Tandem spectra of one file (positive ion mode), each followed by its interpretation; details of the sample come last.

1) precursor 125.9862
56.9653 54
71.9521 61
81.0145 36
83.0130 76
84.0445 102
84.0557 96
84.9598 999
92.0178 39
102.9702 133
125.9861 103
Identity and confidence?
Reads as calcium adduct ion (CaC3H4NO2+). Confidence 0.65. tR 379 s.

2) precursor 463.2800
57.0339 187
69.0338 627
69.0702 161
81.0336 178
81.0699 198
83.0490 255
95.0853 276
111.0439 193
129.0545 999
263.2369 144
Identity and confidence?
Low-mass fragments fit 129.0545 C6H9O3+, 111.0439 C6H7O2+, 95.0853 C7H11+, 83.0490 C5H7O+, 81.0699 C6H9+, 81.0336 C5H5O+, 69.0702 C5H9+, 69.0338 C4H5O+, 57.0339 C3H5O+. Formula: undetermined. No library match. tR 381 s.

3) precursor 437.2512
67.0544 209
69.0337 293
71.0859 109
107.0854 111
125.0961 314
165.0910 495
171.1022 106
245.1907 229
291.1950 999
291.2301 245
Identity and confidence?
Ion formula probably C24H37O7+. Confidence 0.53. tR 381 s.
Annotated peaks: 291.1950 = C18H27O3+ (loss of C6H10O4) | 245.1907 = C17H25O+ (loss of C7H12O6) | 171.1022 = C9H15O3+ | 165.0910 = C10H13O2+ | 125.0961 = C8H13O+ | 107.0854 = C8H11+ | 71.0859 = C5H11+ | 69.0337 = C4H5O+ | 67.0544 = C5H7+

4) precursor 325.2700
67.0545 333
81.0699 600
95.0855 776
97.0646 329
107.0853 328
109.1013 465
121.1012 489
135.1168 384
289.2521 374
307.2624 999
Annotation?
Low-mass fragments fit 121.1012 C9H13+, 109.1013 C8H13+, 107.0853 C8H11+, 97.0646 C6H9O+, 95.0855 C7H11+, 81.0699 C6H9+, 67.0545 C5H7+. Formula: undetermined. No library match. tR 380 s.

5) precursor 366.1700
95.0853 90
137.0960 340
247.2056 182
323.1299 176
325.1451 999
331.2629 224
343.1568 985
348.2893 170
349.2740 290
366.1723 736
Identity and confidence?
Low-mass fragments fit 137.0960 C9H13O+, 95.0853 C7H11+. Formula: undetermined. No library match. tR 381 s.

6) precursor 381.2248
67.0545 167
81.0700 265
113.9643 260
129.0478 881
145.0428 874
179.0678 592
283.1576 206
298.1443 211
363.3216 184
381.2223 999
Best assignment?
Composition C19H34NaO6+; not identified further. A better scan would help confirm this. tR 383 s.

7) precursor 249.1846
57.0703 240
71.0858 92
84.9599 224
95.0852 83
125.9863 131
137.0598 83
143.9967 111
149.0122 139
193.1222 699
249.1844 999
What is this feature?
Likely formula C16H24O2 ([M+H]+, ion C16H25O2+). Confidence 0.80. tR 383 s.
Ranked candidates for C16H24O2 [M+H]+: 3',5'-Bis(tert-butyl)-4'-hydroxyacetophenone, CC(=O)c1cc(C(C)(C)C)c(O)c(C(C)(C)C)c1: 0.24 | none of these: 0.76
Annotated peaks: 249.1844 = C16H25O2+ precursor | 193.1222 = C12H17O2+ (loss of C4H8) | 137.0598 = C8H9O2+ (loss of C8H16) | 95.0852 = C7H11+ (loss of C9H14O2) | 71.0858 = C5H11+ (loss of C11H14O2) | 57.0703 = C4H9+ (loss of C12H16O2)

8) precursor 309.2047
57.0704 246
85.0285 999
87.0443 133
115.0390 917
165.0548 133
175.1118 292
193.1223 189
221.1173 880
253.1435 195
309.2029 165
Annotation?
Likely formula C18H28O4 ([M+H]+, ion C18H29O4+). Confidence 0.82. tR 382 s.
Annotated peaks: 309.2029 = C18H29O4+ precursor | 253.1435 = C14H21O4+ (loss of C4H8) | 221.1173 = C13H17O3+ (loss of C5H12O) | 193.1223 = C12H17O2+ (loss of C6H12O2) | 175.1118 = C12H15O+ (loss of C6H14O3) | 165.0548 = C9H9O3+ (loss of C9H20O) | 115.0390 = C5H7O3+ (loss of C13H22O) | 87.0443 = C4H7O2+ | 85.0285 = C4H5O2+ | 57.0704 = C4H9+

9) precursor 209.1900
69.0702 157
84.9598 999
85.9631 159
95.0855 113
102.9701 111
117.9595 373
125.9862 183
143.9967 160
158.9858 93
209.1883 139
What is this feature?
Composition C14H25O+; not identified further. Much of the strong signal is not assigned to this ion. tR 377 s.

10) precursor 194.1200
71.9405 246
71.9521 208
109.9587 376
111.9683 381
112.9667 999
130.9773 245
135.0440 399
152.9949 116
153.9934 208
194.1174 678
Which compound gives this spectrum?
Likely formula C11H15NO2 ([M+H]+, ion C11H16NO2+). Much of the strong signal is not assigned to this ion. tR 382 s.

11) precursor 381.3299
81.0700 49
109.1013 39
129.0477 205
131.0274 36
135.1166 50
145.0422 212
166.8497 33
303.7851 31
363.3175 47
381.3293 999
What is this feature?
Low-mass fragments fit 135.1166 C10H15+, 109.1013 C8H13+, 81.0700 C6H9+. Formula: undetermined. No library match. tR 384 s.

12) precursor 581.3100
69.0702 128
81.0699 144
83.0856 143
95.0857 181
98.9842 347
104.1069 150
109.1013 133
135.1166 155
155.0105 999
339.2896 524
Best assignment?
A weak lead: LPI 18:1, C27H51O12P, [M+H-H2O]+. Confidence 0.54. tR 379 s.
Annotated peaks: 339.2896 = C21H39O3+ | 155.0105 = C3H8O5P+ | 135.1166 = C10H15+ | 109.1013 = C8H13+ | 98.9842 = H4O4P+ | 95.0857 = C7H11+ | 83.0856 = C6H11+ | 81.0699 = C6H9+ | 69.0702 = C5H9+

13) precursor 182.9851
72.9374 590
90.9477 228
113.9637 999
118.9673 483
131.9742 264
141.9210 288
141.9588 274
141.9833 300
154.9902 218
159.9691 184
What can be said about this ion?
Likely inorganic or metal-containing ion. Confidence 0.80. tR 380 s.

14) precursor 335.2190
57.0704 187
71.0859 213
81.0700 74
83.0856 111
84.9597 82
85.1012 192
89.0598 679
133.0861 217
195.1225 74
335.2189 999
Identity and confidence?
Ion formula probably C18H32NaO4+. Confidence 0.50. tR 381 s.
Annotated peaks: 335.2189 = C18H32NaO4+ precursor | 85.1012 = C6H13+ | 83.0856 = C6H11+ | 81.0700 = C6H9+ | 71.0859 = C5H11+ | 57.0704 = C4H9+

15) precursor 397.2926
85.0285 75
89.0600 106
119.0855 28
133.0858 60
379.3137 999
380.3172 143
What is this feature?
Low-mass fragments fit 133.0858 C6H13O3+, 89.0600 C4H9O2+, 85.0285 C4H5O2+. Formula: undetermined. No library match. tR 380 s.

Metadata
Species: Mus musculus
Acquired on: Q Exactive
Preparation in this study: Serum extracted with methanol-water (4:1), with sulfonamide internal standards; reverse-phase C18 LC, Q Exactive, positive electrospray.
Sample metadata: extract: methanol-water (4:1); strain: C57BL/6N; treatment: sleep deprivation; method: C18 reverse phase, positive mode, Q Exactive; material: serum
Data set: ONR Primary - plasma
Tags: sleep, GNPS, plasma, metabolomics
Repository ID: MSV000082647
